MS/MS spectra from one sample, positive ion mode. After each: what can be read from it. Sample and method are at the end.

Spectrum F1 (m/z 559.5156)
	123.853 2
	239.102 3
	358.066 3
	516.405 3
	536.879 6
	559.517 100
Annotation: Composition C34H68N2NaO2+; not identified further. This ion alone may not settle the call. RT = 682 s

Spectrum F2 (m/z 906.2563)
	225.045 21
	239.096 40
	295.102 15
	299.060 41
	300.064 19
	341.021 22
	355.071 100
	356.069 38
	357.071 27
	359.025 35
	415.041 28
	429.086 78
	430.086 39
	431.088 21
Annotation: Reads as siloxane background ion. This scan alone may not settle the call. RT = 688 s

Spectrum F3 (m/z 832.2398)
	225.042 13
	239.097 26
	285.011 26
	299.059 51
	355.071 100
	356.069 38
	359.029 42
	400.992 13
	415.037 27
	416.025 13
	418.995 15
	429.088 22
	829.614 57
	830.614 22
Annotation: Reads as siloxane background ion. This scan alone may not settle the call. RT = 689 s

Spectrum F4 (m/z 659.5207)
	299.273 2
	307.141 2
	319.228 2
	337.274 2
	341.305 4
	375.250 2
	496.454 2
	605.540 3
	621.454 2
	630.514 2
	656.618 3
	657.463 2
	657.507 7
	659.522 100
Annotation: Tentative composition C39H72NaO6+. This ion alone may not settle the call. RT = 662 s

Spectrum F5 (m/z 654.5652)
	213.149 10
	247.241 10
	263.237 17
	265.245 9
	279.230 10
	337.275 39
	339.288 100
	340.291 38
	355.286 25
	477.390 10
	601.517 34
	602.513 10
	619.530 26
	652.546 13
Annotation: Tentative composition C39H76NO6+. RT = 664 s.
Fragment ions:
- 213.149 C12H21O3+
- 247.241 C18H31+
- 263.237 C18H31O+
- 337.275 C21H37O3+
- 339.288 C21H39O3+
- 355.286 C24H37NO+•
- 601.517 C39H69O4+ (2 H2O + NH3 lost)
- 602.513 C38H68NO4+ (CH8O2 lost)
- 619.530 C39H71O5+ (H2O + NH3 lost)

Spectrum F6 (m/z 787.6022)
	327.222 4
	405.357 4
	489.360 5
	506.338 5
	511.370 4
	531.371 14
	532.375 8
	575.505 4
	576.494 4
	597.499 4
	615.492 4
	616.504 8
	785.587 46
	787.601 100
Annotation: Tentative composition C44H85NO8P+. The selected precursor is its M+1 isotope peak. RT = 715 s

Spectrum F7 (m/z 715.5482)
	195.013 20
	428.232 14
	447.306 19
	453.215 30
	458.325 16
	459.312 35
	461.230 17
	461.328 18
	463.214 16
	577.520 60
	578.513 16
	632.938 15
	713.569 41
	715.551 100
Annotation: Tentative composition C42H76NaO7+. RT = 720 s

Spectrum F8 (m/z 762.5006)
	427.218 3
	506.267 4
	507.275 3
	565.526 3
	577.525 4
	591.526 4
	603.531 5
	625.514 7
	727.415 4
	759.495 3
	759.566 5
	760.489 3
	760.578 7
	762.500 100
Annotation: Tentative composition C41H74NNaO8P+. This scan alone may not settle the call. RT = 726 s

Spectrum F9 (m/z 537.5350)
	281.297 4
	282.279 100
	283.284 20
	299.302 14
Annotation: [M+H]+ of C34H68N2O2; a weak lead is N-[2-(hexadecanoylamino)ethyl]hexadecanamide, CCCCCCCCCCCCCCCC(=O)NCCNC(=O)CCCCCCCCCCCCCCC or something close to it. Likely class: Fatty Acyls. This scan alone may not settle the call. RT = 683 s.
Fragment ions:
- 282.279 C18H36NO+
Possible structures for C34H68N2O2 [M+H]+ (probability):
- 0.59 N-[2-(hexadecanoylamino)ethyl]hexadecanamide, CCCCCCCCCCCCCCCC(=O)NCCNC(=O)CCCCCCCCCCCCCCC
- 0.41 other

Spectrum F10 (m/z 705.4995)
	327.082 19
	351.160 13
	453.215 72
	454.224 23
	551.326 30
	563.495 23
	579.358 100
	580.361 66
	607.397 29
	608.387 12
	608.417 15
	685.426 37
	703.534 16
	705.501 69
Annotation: Tentative composition C45H70O4P+. This scan alone may not settle the call. RT = 685 s

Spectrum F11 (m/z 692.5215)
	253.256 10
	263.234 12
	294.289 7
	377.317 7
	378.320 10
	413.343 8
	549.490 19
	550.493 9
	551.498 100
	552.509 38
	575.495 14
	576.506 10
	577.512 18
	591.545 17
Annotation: Composition C37H75NO8P+; not identified further. RT = 726 s

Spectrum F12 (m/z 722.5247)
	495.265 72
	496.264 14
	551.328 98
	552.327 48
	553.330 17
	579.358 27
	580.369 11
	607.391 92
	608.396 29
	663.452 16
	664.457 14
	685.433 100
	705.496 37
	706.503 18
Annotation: Tentative composition C45H73NO4P+. This ion alone may not settle the call. RT = 680 s.
Fragment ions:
- 495.265 C30H40O4P+
- 551.328 C34H48O4P+
- 579.358 C36H52O4P+
- 580.369 C36H53O4P+•
- 607.391 C38H56O4P+
- 663.452 C42H64O4P+ (C3H9N lost)

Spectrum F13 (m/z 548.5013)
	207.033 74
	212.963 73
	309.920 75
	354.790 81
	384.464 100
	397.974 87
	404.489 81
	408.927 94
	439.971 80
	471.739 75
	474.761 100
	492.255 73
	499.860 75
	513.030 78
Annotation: Reads as inorganic or metal-containing ion. RT = 748 s

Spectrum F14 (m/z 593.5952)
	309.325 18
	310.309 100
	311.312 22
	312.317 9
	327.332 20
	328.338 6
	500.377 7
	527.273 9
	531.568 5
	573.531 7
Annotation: Likely formula C38H76N2O2 ([M+H]+, ion C38H77N2O2+). This scan alone may not settle the call. RT = 691 s.
Fragment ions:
- 309.325 C20H41N2+
- 310.309 C20H40NO+
Possible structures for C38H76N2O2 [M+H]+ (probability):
- 0.35 CCCCCCCCCCCCCCCCCC(=O)NCCNC(=O)CCCCCCCCCCCCCCCCC
- 0.04 CC(C)CCCCCCCCCCCCCCC(=O)NCCNC(=O)CCCCCCCCCCCCCCC(C)C
- 0.61 other

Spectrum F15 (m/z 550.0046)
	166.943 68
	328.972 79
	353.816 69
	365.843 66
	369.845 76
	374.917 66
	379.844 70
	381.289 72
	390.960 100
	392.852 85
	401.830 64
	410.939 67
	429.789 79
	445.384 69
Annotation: Reads as inorganic or metal-containing ion. RT = 748 s

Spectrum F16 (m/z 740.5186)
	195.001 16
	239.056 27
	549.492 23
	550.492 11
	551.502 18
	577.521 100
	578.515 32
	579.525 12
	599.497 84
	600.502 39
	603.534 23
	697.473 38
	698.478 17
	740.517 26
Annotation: Likely formula C41H74NO8P ([M+H]+, ion C41H75NO8P+). Likely class: Glycerophospholipids. This scan alone may not settle the call. RT = 724 s.
Fragment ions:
- 239.056 C14H9NO3+•
- 549.492 C38H63NO+•
- 551.502 C35H67O4+
- 578.515 C36H68NO4+
- 603.534 C39H71O4+
- 740.517 C41H75NO8P+ (precursor)

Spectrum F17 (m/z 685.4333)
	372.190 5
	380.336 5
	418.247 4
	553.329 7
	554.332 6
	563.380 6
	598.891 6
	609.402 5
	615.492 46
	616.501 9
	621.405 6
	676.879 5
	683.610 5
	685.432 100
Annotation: Tentative composition C42H63NaO4P+. This ion alone may not settle the call. RT = 694 s

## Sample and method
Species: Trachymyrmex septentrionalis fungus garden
Mass spectrometer: maXis
Sample metadata: extract: dichloromethane/methanol; material: fungus garden; method: C18 reversed phase, ESI, maXis Q-TOF
Study: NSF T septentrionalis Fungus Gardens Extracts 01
